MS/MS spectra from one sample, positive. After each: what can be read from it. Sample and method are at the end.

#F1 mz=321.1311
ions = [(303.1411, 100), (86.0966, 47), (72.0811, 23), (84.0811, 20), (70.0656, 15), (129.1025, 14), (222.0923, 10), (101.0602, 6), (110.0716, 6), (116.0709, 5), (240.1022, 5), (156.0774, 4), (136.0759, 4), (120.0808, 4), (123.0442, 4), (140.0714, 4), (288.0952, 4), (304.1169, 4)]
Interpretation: By mass alone: 129.1025 C6H13N2O+, 116.0709 C5H10NO2+, 101.0602 C5H9O2+, 86.0966 C5H12N+, 84.0811 C5H10N+, 72.0811 C4H10N+, 70.0656 C4H8N+. Commonly read as 86.0966 (leucine or isoleucine immonium), 84.0811 (lysine or pipecolate immonium), 70.0656 (proline immonium), though other structures fit. No formula scored well. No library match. Eluted at 1.9 min.

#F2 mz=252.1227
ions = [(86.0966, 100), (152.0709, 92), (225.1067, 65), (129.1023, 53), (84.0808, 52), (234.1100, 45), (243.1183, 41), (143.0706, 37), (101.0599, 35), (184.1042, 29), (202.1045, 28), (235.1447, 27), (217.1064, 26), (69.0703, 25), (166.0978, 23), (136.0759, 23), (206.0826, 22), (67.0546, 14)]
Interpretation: By mass alone: 152.0709 C8H10NO2+, 143.0706 C7H11O3+, 136.0759 C8H10NO+, 101.0599 C5H9O2+, 86.0966 C5H12N+, 84.0808 C5H10N+, 69.0703 C5H9+, 67.0546 C5H7+. Commonly read as 136.0759 (tyrosine immonium), 86.0966 (leucine or isoleucine immonium), 84.0808 (lysine or pipecolate immonium), though other structures fit. No formula scored well. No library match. Eluted at 1.9 min.

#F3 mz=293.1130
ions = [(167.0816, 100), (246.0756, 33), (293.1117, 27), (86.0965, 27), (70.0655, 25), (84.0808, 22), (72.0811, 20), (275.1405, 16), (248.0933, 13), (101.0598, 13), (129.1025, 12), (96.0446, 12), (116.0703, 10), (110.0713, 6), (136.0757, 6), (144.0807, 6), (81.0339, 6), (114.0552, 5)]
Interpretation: Best ion formula, uncertain: C14H17N2O5+. Estimated probability 0.80. Eluted at 1.9 min.
Peaks:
- 70.0655 = C4H8N+
- 72.0811 = C4H10N+
- 81.0339 = C5H5O+
- 84.0808 = C5H10N+
- 86.0965 = C5H12N+
- 96.0446 = C5H6NO+
- 101.0598 = C5H9O2+
- 114.0552 = C5H8NO2+
- 116.0703 = C5H10NO2+
- 129.1025 = C6H13N2O+
- 136.0757 = C8H10NO+
- 144.0807 = C10H10N+
- 167.0816 = C8H11N2O2+
- 246.0756 = C13H12NO4+ (CH5NO lost)
- 293.1117 = precursor

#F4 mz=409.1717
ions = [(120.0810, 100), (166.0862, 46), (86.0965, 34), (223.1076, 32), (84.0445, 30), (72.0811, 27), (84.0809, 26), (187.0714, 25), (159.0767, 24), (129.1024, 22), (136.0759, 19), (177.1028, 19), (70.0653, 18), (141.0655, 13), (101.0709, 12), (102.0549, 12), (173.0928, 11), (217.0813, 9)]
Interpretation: C18H25N4O7+; most likely C18H24N4O7 as [M+H]+. No structure assigned. Estimated probability 0.76. Eluted at 1.9 min.
Peaks:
- 70.0653 = C4H8N+
- 72.0811 = C4H10N+
- 84.0445 = C4H6NO+
- 84.0809 = C5H10N+
- 86.0965 = C5H12N+
- 101.0709 = C4H9N2O+
- 102.0549 = C4H8NO2+
- 120.0810 = C8H10N+
- 129.1024 = C6H13N2O+
- 136.0759 = C8H10NO+
- 141.0655 = C6H9N2O2+
- 159.0767 = C6H11N2O3+
- 166.0862 = C9H12NO2+
- 173.0928 = C7H13N2O3+
- 177.1028 = C10H13N2O+
- 187.0714 = C7H11N2O4+
- 217.0813 = C8H13N2O5+
- 223.1076 = C11H15N2O3+

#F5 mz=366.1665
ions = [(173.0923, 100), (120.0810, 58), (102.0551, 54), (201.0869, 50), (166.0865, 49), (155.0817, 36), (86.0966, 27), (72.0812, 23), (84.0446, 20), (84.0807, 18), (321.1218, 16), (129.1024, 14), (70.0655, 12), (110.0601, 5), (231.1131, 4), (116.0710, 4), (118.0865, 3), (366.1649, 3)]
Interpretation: [M+H]+ of C17H23N3O6; a weak lead is Glu-Ala-Phe, CC(NC(=O)C(N)CCC(=O)O)C(=O)NC(Cc1ccccc1)C(=O)O or something close to it. Estimated probability 0.52. Eluted at 2.0 min.
Structure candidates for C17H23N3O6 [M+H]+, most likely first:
- 24% Glu-Ala-Phe, CC(NC(=O)C(N)CCC(=O)O)C(=O)NC(Cc1ccccc1)C(=O)O
- 76% other
Peaks:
- 70.0655 = C4H8N+
- 72.0812 = C4H10N+
- 84.0446 = C4H6NO+
- 84.0807 = C5H10N+
- 86.0966 = C5H12N+
- 102.0551 = C4H8NO2+
- 110.0601 = C6H8NO+
- 120.0810 = C8H10N+
- 129.1024 = C6H13N2O+
- 155.0817 = C7H11N2O2+
- 166.0865 = C9H12NO2+
- 173.0923 = C7H13N2O3+
- 201.0869 = C8H13N2O4+
- 321.1218 = C16H19NO6+•
- 366.1649 = precursor

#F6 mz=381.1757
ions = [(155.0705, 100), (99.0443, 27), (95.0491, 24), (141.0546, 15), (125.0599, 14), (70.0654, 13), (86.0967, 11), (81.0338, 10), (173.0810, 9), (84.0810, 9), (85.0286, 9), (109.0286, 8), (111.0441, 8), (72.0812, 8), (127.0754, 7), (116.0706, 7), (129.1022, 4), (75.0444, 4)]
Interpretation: By mass alone: 155.0705 C8H11O3+, 125.0599 C7H9O2+, 116.0706 C5H10NO2+, 109.0286 C6H5O2+, 99.0443 C5H7O2+, 86.0967 C5H12N+, 85.0286 C4H5O2+, 84.0810 C5H10N+, 81.0338 C5H5O+, 72.0812 C4H10N+, 70.0654 C4H8N+. No formula scored well. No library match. Eluted at 2.0 min.

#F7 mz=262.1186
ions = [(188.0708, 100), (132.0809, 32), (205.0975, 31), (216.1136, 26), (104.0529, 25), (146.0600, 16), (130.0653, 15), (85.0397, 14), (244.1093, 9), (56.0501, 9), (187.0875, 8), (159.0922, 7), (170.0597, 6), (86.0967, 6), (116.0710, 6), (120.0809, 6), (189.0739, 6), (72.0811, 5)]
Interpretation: [M+H]+ of C13H15N3O3; a weak lead is Glycyl-tryptophan, NCC(=O)NC(Cc1c[nH]c2ccccc12)C(=O)O or something close to it. Class: Carboxylic acids and derivatives. Estimated probability 0.66. Eluted at 2.0 min.
Structure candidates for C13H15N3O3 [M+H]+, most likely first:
- 66% Glycyl-tryptophan, NCC(=O)NC(Cc1c[nH]c2ccccc12)C(=O)O
- 34% other
Peaks:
- 56.0501 = C3H6N+
- 72.0811 = C4H10N+
- 85.0397 = C3H5N2O+
- 86.0967 = C5H12N+
- 116.0710 = C5H10NO2+
- 120.0809 = C8H10N+
- 130.0653 = C9H8N+
- 132.0809 = C9H10N+
- 146.0600 = C9H8NO+
- 159.0922 = C10H11N2+
- 170.0597 = C11H8NO+ (C2H8N2O2 lost)
- 187.0875 = C11H11N2O+ (C2H5NO2 lost)
- 188.0708 = C11H10NO2+ (C2H6N2O lost)
- 205.0975 = C11H13N2O2+ (C2H3NO lost)
- 216.1136 = C12H14N3O+ (CH2O2 lost)
- 244.1093 = C13H14N3O2+ (H2O lost)

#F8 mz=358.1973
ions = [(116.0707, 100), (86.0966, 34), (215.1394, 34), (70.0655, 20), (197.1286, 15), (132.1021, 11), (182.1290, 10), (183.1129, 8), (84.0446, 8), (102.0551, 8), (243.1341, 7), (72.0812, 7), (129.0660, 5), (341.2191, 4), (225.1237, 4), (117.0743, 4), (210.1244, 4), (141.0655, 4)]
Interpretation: [M+H]+ of C16H27N3O6; a weak lead is Glu-Ile-Pro, CCC(C)C(NC(=O)C(N)CCC(=O)O)C(=O)N1CCCC1C(=O)O or something close to it. Class: Carboxylic acids and derivatives. Estimated probability 0.51. Eluted at 2.0 min.
Structure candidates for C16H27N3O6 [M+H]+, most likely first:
- 24% Glu-Ile-Pro, CCC(C)C(NC(=O)C(N)CCC(=O)O)C(=O)N1CCCC1C(=O)O
- 11% Glu-Leu-Pro, CC(C)CC(NC(=O)C(N)CCC(=O)O)C(=O)N1CCCC1C(=O)O
- 65% other
Peaks:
- 70.0655 = C4H8N+
- 72.0812 = C4H10N+
- 84.0446 = C4H6NO+
- 86.0966 = C5H12N+
- 102.0551 = C4H8NO2+
- 116.0707 = C5H10NO2+
- 129.0660 = C5H9N2O2+
- 132.1021 = C6H14NO2+
- 182.1290 = C9H16N3O+
- 183.1129 = C9H15N2O2+
- 197.1286 = C10H17N2O2+
- 215.1394 = C10H19N2O3+
- 225.1237 = C11H17N2O3+
- 243.1341 = C11H19N2O4+

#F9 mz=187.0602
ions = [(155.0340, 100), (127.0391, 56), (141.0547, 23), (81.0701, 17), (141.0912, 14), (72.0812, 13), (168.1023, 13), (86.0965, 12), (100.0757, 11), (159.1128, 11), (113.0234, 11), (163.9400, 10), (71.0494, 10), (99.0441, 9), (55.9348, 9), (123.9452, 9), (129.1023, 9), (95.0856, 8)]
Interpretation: Losses from the precursor: CH4O to 155.0340, CH2O2 to 141.0547, C2H4O2 to 127.0391. By mass alone: 113.0234 C5H5O3+, 81.0701 C6H9+, 71.0494 C4H7O+. No formula scored well. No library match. Eluted at 2.0 min.

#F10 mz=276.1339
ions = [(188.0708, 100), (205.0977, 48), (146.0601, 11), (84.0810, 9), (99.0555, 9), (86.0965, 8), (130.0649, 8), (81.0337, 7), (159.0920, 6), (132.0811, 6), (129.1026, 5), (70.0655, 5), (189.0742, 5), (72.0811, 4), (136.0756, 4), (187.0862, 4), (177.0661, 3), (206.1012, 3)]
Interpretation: [M+H]+ of C14H17N3O3; probably Alanyl-tryptophan, CC(N)C(=O)NC(Cc1c[nH]c2ccccc12)C(=O)O or a near isomer. Estimated probability 0.71. Eluted at 2.0 min.
Structure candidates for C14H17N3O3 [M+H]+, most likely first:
- 71% Alanyl-tryptophan, CC(N)C(=O)NC(Cc1c[nH]c2ccccc12)C(=O)O
- 29% other
Peaks:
- 70.0655 = C4H8N+
- 72.0811 = C4H10N+
- 81.0337 = C5H5O+
- 84.0810 = C5H10N+
- 86.0965 = C5H12N+
- 99.0555 = C4H7N2O+
- 129.1026 = C6H13N2O+
- 130.0649 = C9H8N+
- 132.0811 = C9H10N+
- 136.0756 = C8H10NO+
- 146.0601 = C9H8NO+
- 159.0920 = C10H11N2+
- 187.0862 = C11H11N2O+ (C3H7NO2 lost)
- 188.0708 = C11H10NO2+ (C3H8N2O lost)
- 205.0977 = C11H13N2O2+ (C3H5NO lost)

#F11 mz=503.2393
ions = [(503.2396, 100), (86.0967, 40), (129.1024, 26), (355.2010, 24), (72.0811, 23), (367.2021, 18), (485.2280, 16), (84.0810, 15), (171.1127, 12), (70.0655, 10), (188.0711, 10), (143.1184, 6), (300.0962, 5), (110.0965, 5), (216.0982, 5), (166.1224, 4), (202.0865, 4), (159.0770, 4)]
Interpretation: Losses from the precursor: H2O to 485.2280. By mass alone: 143.1184 C7H15N2O+, 129.1024 C6H13N2O+, 110.0965 C7H12N+, 86.0967 C5H12N+, 84.0810 C5H10N+, 72.0811 C4H10N+, 70.0655 C4H8N+. Commonly read as 86.0967 (leucine or isoleucine immonium), 84.0810 (lysine or pipecolate immonium), 70.0655 (proline immonium), though other structures fit. Formula candidates: C26H35N2O8+ (score 0.45, explains 100%). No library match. Eluted at 2.0 min.

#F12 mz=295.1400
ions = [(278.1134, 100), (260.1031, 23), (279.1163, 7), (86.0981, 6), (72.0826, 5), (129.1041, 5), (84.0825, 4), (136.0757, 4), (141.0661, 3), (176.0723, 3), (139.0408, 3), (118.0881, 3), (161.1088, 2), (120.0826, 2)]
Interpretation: C13H19N4O4+; most likely C13H15N3O4 as [M+NH4]+. No structure assigned. Estimated probability 0.79. Eluted at 2.0 min.
Peaks:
- 136.0757 = C8H10NO+
- 260.1031 = C13H14N3O3+ (H2O + NH3 lost)
- 278.1134 = C13H16N3O4+ (NH3 lost)

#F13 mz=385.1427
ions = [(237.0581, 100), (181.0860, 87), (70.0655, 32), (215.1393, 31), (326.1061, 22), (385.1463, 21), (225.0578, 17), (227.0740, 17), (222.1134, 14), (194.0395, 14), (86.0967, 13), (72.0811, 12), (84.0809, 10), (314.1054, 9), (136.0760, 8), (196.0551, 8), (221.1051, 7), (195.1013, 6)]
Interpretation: By mass alone: 136.0760 C8H10NO+, 86.0967 C5H12N+, 84.0809 C5H10N+, 72.0811 C4H10N+, 70.0655 C4H8N+. Commonly read as 70.0655 (proline immonium), though other structures fit. Formula candidates: C17H25N2O6S+ (score 0.26, explains 97%). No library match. Eluted at 2.0 min.

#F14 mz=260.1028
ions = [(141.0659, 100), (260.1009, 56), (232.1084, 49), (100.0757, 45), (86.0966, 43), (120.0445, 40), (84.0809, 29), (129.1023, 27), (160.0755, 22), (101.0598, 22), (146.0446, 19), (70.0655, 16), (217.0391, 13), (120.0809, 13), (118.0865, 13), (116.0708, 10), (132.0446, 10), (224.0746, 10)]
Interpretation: Losses from the precursor: CO to 232.1084. Formula candidates: C13H14N3O3+ (score 0.74, explains 85%). If right, neutral C13H13N3O3, [M+H]+. If C13H14N3O3+: main product ions: 232.1084 C12H14N3O2+, 160.0755 C10H10NO+, 141.0659 C6H9N2O2+, 132.0446 C8H6NO+, 120.0809 C8H10N+, 120.0445 C7H6NO+, 116.0708 C5H10NO2+, 101.0598 C5H9O2+, 100.0757 C5H10NO+, 84.0809 C5H10N+, 70.0655 C4H8N+. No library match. Eluted at 2.1 min.

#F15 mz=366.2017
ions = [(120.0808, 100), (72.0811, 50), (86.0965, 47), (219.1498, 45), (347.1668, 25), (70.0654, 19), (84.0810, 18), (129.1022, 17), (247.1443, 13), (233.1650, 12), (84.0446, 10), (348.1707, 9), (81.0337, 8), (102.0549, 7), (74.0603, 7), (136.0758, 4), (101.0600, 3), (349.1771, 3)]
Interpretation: [M+H]+ of C18H27N3O5; a weak lead is Ser-Leu-Phe, CC(C)CC(NC(=O)C(N)CO)C(=O)NC(Cc1ccccc1)C(=O)O or something close to it. Estimated probability 0.52. Eluted at 2.1 min.
Peaks:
- 70.0654 = C4H8N+
- 72.0811 = C4H10N+
- 74.0603 = C3H8NO+
- 81.0337 = C5H5O+
- 84.0446 = C4H6NO+
- 84.0810 = C5H10N+
- 86.0965 = C5H12N+
- 102.0549 = C4H8NO2+
- 120.0808 = C8H10N+
- 129.1022 = C6H13N2O+
- 219.1498 = C13H19N2O+
- 233.1650 = C14H21N2O+
- 247.1443 = C14H19N2O2+

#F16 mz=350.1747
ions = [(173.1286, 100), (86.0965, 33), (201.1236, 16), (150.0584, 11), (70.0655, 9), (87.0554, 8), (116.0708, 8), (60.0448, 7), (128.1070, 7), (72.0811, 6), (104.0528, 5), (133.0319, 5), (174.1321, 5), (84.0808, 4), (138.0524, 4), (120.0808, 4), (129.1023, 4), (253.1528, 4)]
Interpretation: C14H28N3O5S+; most likely C14H27N3O5S as [M+H]+. No structure assigned. Estimated probability 0.99. Eluted at 2.1 min.
Structure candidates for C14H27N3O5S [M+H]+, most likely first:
- 30% Ser-Ile-Met, CCC(C)C(NC(=O)C(N)CO)C(=O)NC(CCSC)C(=O)O
- 16% Ser-Leu-Met, CSCCC(NC(=O)C(CC(C)C)NC(=O)C(N)CO)C(=O)O
- 54% other
Peaks:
- 60.0448 = C2H6NO+
- 70.0655 = C4H8N+
- 72.0811 = C4H10N+
- 84.0808 = C5H10N+
- 86.0965 = C5H12N+
- 87.0554 = C3H7N2O+
- 104.0528 = C4H10NS+
- 116.0708 = C5H10NO2+
- 120.0808 = C8H10N+
- 128.1070 = C7H14NO+
- 133.0319 = C5H9O2S+
- 150.0584 = C5H12NO2S+
- 173.1286 = C8H17N2O2+
- 201.1236 = C9H17N2O3+

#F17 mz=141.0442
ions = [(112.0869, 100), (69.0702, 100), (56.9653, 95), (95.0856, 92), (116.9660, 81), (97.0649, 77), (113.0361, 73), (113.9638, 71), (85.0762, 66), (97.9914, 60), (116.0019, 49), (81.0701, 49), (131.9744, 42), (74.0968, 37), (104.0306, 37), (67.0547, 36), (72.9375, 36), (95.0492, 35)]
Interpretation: By mass alone: 67.0547 C5H7+. No formula scored well. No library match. Eluted at 2.1 min.

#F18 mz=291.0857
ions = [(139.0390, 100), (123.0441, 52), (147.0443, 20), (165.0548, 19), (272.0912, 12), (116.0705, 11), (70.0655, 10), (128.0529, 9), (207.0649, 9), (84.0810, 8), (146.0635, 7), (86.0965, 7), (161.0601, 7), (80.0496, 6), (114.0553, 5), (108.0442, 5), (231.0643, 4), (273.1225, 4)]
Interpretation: Best ion formula, uncertain: C15H15O6+. This spectrum alone may not be enough to confirm it. Estimated probability 0.58. Eluted at 2.1 min.
Peaks:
- 123.0441 = C7H7O2+
- 139.0390 = C7H7O3+
- 147.0443 = C9H7O2+
- 161.0601 = C10H9O2+
- 165.0548 = C9H9O3+
- 207.0649 = C11H11O4+ (C4H4O2 lost)
- 231.0643 = C13H11O4+ (C2H4O2 lost)

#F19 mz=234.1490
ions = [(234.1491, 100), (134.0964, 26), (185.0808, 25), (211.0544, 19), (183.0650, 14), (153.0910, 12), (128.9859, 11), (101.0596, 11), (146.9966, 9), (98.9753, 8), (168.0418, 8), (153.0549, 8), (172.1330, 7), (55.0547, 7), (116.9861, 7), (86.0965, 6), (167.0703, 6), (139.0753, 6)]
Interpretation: Best ion formula, uncertain: C14H20NO2+. Eluted at 2.1 min.

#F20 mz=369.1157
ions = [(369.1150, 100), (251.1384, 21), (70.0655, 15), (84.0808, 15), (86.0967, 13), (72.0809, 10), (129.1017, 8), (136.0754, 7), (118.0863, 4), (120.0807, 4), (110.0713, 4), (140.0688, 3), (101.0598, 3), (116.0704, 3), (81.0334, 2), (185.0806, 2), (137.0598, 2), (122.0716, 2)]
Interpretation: By mass alone: 120.0807 C8H10N+, 118.0863 C5H12NO2+, 116.0704 C5H10NO2+, 86.0967 C5H12N+, 84.0808 C5H10N+, 72.0809 C4H10N+, 70.0655 C4H8N+. Commonly read as 120.0807 (phenylalanine immonium), 86.0967 (leucine or isoleucine immonium), 84.0808 (lysine or pipecolate immonium), though other structures fit. No formula scored well. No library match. Eluted at 2.1 min.

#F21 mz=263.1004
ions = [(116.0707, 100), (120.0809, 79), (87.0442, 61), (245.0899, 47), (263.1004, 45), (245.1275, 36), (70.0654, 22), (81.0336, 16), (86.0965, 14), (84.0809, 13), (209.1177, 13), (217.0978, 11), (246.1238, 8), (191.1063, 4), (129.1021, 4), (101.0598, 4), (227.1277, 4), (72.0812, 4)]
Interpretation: Losses from the precursor: H2O to 245.0899. By mass alone: 120.0809 C8H10N+, 116.0707 C5H10NO2+, 87.0442 C4H7O2+, 86.0965 C5H12N+, 84.0809 C5H10N+, 81.0336 C5H5O+, 70.0654 C4H8N+. Commonly read as 120.0809 (phenylalanine immonium), 70.0654 (proline immonium), though other structures fit. Formula candidates: C11H16N2NaO4+ (score 0.17, explains 73%). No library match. Eluted at 2.1 min.

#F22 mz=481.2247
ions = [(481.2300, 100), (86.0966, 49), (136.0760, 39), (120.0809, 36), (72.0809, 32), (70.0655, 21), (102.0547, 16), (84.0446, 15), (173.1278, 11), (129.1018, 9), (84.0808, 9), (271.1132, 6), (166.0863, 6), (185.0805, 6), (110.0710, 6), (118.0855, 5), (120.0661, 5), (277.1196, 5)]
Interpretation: By mass alone: 136.0760 C8H10NO+, 120.0809 C8H10N+, 120.0661 C4H10NO3+, 118.0855 C5H12NO2+, 110.0710 C5H8N3+, 102.0547 C4H8NO2+, 86.0966 C5H12N+, 84.0808 C5H10N+, 84.0446 C4H6NO+, 72.0809 C4H10N+, 70.0655 C4H8N+. Commonly read as 136.0760 (tyrosine immonium), 120.0809 (phenylalanine immonium), 86.0966 (leucine or isoleucine immonium), though other structures fit. No formula scored well. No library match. Eluted at 2.1 min.

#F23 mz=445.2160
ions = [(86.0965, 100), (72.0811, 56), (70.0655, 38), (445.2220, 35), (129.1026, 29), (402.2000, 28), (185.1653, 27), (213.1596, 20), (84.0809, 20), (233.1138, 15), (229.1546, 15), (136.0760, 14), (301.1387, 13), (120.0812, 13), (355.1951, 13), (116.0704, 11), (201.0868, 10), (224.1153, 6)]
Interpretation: By mass alone: 136.0760 C8H10NO+, 129.1026 C6H13N2O+, 120.0812 C8H10N+, 116.0704 C5H10NO2+, 86.0965 C5H12N+, 84.0809 C5H10N+, 72.0811 C4H10N+, 70.0655 C4H8N+. Commonly read as 86.0965 (leucine or isoleucine immonium), 84.0809 (lysine or pipecolate immonium), 70.0655 (proline immonium), though other structures fit. No formula scored well. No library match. Eluted at 2.1 min.

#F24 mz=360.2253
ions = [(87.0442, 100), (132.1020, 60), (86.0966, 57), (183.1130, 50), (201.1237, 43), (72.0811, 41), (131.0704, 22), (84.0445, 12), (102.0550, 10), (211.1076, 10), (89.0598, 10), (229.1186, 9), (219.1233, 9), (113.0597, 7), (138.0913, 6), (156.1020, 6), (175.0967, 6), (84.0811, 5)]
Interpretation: By mass alone: 131.0704 C6H11O3+, 102.0550 C4H8NO2+, 89.0598 C4H9O2+, 87.0442 C4H7O2+, 86.0966 C5H12N+, 84.0445 C4H6NO+, 72.0811 C4H10N+. Commonly read as 86.0966 (leucine or isoleucine immonium), though other structures fit. No formula scored well. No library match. Eluted at 2.2 min.

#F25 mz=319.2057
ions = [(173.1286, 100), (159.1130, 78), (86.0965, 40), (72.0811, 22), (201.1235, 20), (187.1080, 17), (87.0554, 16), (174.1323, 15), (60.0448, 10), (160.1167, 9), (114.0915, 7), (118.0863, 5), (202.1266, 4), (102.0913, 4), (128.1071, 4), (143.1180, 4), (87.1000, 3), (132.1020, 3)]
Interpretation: By mass alone: 159.1130 C7H15N2O2+, 114.0915 C6H12NO+, 87.0554 C3H7N2O+, 86.0965 C5H12N+, 72.0811 C4H10N+, 60.0448 C2H6NO+. Commonly read as 86.0965 (leucine or isoleucine immonium), though other structures fit. No formula scored well. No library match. Eluted at 2.2 min.

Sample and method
Source: Homo sapiens
Acquired on: Q Exactive
Preparation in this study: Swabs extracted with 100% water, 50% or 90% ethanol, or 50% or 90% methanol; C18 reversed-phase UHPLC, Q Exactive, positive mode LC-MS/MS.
Dose: 20 mg feces
Method: C18 RP-UHPLC Q Exactive positive
Material: feces
Title: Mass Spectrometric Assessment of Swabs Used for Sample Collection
Tags: Swab, metabolomics, GNPS, feces
Accession: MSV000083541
